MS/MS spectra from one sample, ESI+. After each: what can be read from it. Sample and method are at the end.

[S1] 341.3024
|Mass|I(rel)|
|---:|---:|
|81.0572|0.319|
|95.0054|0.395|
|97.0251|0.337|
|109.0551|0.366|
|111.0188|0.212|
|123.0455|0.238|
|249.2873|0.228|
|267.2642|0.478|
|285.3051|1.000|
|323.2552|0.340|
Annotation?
Composition C21H41O3+; not identified further. This scan alone may not settle the call. Much of the strong signal is not assigned to this ion. RT 65.4 min.

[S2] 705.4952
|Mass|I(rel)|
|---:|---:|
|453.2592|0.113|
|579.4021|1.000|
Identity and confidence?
Ion formula probably C45H70O4P+. This scan alone may not settle the call. Much of the strong signal is not assigned to this ion. RT 64.8 min.

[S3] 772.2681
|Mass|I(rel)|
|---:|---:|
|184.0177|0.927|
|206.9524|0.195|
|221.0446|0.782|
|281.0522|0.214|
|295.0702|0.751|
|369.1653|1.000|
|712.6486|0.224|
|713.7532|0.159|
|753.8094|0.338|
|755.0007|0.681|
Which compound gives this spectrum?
Reads as siloxane background ion. This scan alone may not settle the call. (p = 0.93). RT 65.5 min.

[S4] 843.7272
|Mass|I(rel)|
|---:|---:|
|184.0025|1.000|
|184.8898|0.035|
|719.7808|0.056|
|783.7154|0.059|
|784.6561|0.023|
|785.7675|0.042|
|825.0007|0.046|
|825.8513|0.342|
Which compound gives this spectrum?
Ion formula probably C49H100N2O6P+. This scan alone may not settle the call. RT 66.4 min.

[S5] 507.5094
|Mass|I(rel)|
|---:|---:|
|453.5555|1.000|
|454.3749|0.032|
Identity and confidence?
Ion formula probably C34H67O2+. This scan alone may not settle the call. RT 65.8 min.

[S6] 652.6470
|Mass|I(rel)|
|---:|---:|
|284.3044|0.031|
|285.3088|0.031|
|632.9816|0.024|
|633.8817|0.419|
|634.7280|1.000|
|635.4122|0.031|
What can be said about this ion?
Reads as inorganic or metal-containing ion. (p = 0.65). RT 64.5 min.

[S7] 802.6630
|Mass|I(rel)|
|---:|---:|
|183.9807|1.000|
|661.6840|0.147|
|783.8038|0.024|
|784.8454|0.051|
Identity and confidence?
Ion formula probably C46H93NO7P+. This scan alone may not settle the call. RT 65.7 min.

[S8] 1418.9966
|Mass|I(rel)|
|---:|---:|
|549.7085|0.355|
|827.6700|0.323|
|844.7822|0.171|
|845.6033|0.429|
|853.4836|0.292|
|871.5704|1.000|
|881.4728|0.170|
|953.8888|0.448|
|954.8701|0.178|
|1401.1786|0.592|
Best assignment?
Ion formula probably C77H146NO17P2+. Much of the strong signal is not assigned to this ion. RT 65.7 min.

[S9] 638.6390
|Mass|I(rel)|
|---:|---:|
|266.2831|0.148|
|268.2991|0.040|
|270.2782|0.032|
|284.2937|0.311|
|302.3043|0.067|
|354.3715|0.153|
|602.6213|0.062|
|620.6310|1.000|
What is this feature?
Probably Cer 41:0;O2, C41H83NO3, as [M+H]+. (p = 0.82). RT 65.5 min.
Peak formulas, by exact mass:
  266.2831 C18H36N+
  284.2937 C18H38NO+
  302.3043 C18H40NO2+
  354.3715 C23H48NO+
  602.6213 C41H80NO+ (loss of 2 H2O)
  620.6310 C41H82NO2+ (loss of H2O)

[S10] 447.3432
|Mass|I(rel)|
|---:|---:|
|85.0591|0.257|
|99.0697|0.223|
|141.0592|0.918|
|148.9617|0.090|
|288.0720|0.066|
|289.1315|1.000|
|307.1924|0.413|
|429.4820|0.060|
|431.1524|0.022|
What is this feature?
Ion formula probably C28H47O4+. This scan alone may not settle the call. Much of the strong signal is not assigned to this ion. RT 64.7 min.

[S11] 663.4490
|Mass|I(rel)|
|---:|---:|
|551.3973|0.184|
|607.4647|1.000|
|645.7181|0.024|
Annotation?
Composition C42H64O4P+; not identified further. This scan alone may not settle the call. RT 66.3 min.

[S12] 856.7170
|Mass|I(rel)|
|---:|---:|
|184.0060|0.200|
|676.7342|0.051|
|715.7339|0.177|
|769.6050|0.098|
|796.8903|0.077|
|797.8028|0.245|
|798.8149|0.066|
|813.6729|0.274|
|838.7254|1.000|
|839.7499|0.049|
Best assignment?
Ion formula probably C50H98NO9+. This scan alone may not settle the call. Much of the strong signal is not assigned to this ion. RT 64.5 min.

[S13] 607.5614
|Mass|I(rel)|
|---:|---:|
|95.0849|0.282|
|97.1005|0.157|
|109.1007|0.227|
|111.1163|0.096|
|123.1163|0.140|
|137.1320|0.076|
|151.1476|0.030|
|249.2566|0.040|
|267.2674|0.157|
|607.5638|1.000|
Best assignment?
Composition C39H75O4+; not identified further. (p = 1.00). RT 65.3 min.
Peak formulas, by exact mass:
  95.0849 C7H11+
  97.1005 C7H13+
  109.1007 C8H13+
  111.1163 C8H15+
  123.1163 C9H15+
  137.1320 C10H17+
  151.1476 C11H19+
  249.2566 C18H33+
  267.2674 C18H35O+
  607.5638 C39H75O4+ precursor

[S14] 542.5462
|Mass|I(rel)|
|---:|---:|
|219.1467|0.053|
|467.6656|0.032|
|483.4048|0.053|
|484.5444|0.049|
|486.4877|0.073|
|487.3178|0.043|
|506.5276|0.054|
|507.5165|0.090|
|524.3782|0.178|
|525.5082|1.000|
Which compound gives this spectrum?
Ion formula probably C34H72NO3+. RT 65.9 min.

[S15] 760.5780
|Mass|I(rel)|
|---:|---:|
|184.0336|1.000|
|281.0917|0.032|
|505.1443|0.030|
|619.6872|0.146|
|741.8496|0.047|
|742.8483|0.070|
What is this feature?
Ion formula probably C42H83NO8P+. This scan alone may not settle the call. RT 64.6 min.

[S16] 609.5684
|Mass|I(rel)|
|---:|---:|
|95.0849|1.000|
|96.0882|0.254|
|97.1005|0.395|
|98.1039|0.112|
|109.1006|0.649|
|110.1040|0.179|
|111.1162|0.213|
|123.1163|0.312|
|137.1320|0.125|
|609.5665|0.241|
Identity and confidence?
Formula candidates: C39H78O2P+ (51% of fragment height); C41H73N2O+ (62% of fragment height). Small ions: 137.1320 C10H17+, 123.1163 C9H15+, 111.1162 C8H15+, 109.1006 C8H13+, 97.1005 C7H13+, 95.0849 C7H11+. RT 65.4 min.

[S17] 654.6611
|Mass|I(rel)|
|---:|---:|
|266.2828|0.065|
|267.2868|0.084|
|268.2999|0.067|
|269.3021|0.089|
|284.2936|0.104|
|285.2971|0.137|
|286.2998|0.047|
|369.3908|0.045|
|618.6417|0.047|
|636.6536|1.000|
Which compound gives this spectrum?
Ion formula probably C42H86NO3+. The selected precursor is its M+2 isotope peak. RT 66.2 min.

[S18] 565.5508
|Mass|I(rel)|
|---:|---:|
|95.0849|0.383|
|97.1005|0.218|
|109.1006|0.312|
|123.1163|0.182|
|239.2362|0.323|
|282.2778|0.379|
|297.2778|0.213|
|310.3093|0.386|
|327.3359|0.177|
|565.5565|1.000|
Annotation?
Ion formula probably C37H73O3+. This ion alone may not settle the call. (p = 0.54). RT 65.3 min.
Peak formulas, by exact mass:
  95.0849 C7H11+
  97.1005 C7H13+
  109.1006 C8H13+
  123.1163 C9H15+
  239.2362 C16H31O+
  297.2778 C19H37O2+
  565.5565 C37H73O3+ precursor

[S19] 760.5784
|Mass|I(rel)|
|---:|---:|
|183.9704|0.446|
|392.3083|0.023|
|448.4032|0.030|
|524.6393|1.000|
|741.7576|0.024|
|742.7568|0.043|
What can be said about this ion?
Ion formula probably C42H83NO8P+. This scan alone may not settle the call. Much of the strong signal is not assigned to this ion. RT 65.8 min.

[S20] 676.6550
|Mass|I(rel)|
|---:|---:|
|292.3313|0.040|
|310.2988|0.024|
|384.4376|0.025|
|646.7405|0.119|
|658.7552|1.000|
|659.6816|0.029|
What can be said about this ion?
Reads as inorganic or metal-containing ion. (p = 0.80). RT 64.7 min.

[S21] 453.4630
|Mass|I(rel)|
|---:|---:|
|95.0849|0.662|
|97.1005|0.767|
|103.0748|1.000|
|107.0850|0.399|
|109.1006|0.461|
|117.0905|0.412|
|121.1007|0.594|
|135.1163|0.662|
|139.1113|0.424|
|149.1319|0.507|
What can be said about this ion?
Tentatively methyl nonacosanoate, CCCCCCCCCCCCCCCCCCCCCCCCCCCCC(=O)OC or a related isomer (C30H60O2, [M+H]+). (p = 0.51). RT 65.8 min.
Peak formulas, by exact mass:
  95.0849 C7H11+
  97.1005 C7H13+
  103.0748 C5H11O2+
  107.0850 C8H11+
  109.1006 C8H13+
  117.0905 C6H13O2+
  121.1007 C9H13+
  135.1163 C10H15+
  139.1113 C9H15O+
  149.1319 C11H17+
Ranked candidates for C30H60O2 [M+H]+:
  methyl nonacosanoate, CCCCCCCCCCCCCCCCCCCCCCCCCCCCC(=O)OC, p=0.37
  ethyl octacosanoate, CCCCCCCCCCCCCCCCCCCCCCCCCCCC(=O)OCC, p=0.06
  Octyl docosanoate, CCCCCCCCCCCCCCCCCCCCCC(=O)OCCCCCCCC, p=0.04
  something else, p=0.53

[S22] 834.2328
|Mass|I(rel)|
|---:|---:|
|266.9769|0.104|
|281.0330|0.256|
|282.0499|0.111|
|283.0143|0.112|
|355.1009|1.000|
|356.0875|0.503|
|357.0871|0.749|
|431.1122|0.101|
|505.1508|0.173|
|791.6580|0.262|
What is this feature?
Reads as siloxane background ion. This scan alone may not settle the call. (p = 0.93). RT 65.2 min.

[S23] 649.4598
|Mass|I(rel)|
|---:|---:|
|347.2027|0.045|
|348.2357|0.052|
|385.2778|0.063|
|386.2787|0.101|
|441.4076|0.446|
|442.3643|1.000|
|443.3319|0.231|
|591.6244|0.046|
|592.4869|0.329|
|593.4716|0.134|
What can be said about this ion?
Ion formula probably C42H64O3P+. The selected precursor is its M+2 isotope peak. RT 65.7 min.

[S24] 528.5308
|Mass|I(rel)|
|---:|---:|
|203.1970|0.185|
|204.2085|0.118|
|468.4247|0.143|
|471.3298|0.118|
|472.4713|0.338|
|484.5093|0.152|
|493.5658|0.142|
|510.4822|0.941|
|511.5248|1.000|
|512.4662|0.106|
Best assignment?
Ion formula probably C33H70NO3+. This scan alone may not settle the call. RT 65.0 min.

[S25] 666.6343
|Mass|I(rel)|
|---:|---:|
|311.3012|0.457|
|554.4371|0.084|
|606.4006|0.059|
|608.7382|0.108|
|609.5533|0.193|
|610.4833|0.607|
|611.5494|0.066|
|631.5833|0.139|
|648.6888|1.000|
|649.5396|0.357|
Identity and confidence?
Ion formula probably C42H84NO4+. Much of the strong signal is not assigned to this ion. RT 64.7 min.

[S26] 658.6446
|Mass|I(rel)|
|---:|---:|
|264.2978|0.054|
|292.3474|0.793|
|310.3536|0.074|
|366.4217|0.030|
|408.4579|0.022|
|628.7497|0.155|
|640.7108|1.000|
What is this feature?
Composition C44H84NO2+; not identified further. This scan alone may not settle the call. Much of the strong signal is not assigned to this ion. RT 65.5 min.

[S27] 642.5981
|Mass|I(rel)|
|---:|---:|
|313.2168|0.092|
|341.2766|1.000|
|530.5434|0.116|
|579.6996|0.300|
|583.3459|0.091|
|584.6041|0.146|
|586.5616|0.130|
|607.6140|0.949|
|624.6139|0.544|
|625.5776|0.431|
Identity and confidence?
Ion formula probably C39H80NO5+. RT 65.3 min.

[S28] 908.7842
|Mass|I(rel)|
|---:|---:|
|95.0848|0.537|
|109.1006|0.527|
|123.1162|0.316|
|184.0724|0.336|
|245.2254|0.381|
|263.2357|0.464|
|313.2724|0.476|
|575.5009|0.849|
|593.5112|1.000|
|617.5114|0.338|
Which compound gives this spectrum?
Small ions: 123.1162 C9H15+, 109.1006 C8H13+, 95.0848 C7H11+. RT 65.5 min.

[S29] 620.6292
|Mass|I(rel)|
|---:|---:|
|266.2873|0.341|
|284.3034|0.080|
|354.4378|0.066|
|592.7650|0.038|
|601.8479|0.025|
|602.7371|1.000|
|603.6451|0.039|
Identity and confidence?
Composition C41H82NO2+; not identified further. This scan alone may not settle the call. Much of the strong signal is not assigned to this ion. RT 65.1 min.

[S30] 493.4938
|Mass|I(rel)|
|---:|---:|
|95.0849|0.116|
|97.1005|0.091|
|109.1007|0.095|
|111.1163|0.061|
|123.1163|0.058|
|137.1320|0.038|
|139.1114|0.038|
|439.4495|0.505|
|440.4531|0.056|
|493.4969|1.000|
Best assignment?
Ion formula probably C33H65O2+. This scan alone may not settle the call. (p = 0.68). RT 64.9 min.
Peak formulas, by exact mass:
  95.0849 C7H11+
  97.1005 C7H13+
  109.1007 C8H13+
  111.1163 C8H15+
  123.1163 C9H15+
  137.1320 C10H17+
  139.1114 C9H15O+
  439.4495 C29H59O2+ (loss of C4H6)
  493.4969 C33H65O2+ precursor

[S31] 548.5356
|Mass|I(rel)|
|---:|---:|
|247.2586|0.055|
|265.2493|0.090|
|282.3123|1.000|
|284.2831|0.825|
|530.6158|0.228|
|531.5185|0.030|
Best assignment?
Composition C36H70NO2+; not identified further. This scan alone may not settle the call. Much of the strong signal is not assigned to this ion. RT 64.8 min.

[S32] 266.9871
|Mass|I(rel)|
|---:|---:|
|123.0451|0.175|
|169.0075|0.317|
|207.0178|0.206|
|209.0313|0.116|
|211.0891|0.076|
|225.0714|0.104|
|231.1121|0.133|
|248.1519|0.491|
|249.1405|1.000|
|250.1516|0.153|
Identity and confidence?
Reads as inorganic or metal-containing ion. This scan alone may not settle the call. (p = 0.78). RT 64.9 min.

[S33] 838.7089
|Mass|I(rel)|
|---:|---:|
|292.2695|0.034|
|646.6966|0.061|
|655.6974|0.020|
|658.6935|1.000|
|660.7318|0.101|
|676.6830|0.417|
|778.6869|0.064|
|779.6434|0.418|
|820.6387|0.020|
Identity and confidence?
Composition C50H96NO8+; not identified further. Likely class: Sphingolipids. This scan alone may not settle the call. (p = 0.96). RT 64.7 min.
Peak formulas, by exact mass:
  676.6830 C49H88+•
  778.6869 C48H92NO6+ (loss of C2H4O2)

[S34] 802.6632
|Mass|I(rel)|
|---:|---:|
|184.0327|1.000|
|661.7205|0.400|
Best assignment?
Ion formula probably C46H93NO7P+. This scan alone may not settle the call. RT 64.6 min.

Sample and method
Source: Homo sapiens
MS platform: LTQ Orbitrap Velos
Study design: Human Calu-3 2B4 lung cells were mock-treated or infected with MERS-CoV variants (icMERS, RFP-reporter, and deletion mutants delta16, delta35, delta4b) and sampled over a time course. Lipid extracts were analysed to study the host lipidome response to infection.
Treatment: MERS-CoV expressing RFP infection
Material: Calu-3 2B4 cells
Method: lipidomics, positive mode
Time: 18 hours
Study: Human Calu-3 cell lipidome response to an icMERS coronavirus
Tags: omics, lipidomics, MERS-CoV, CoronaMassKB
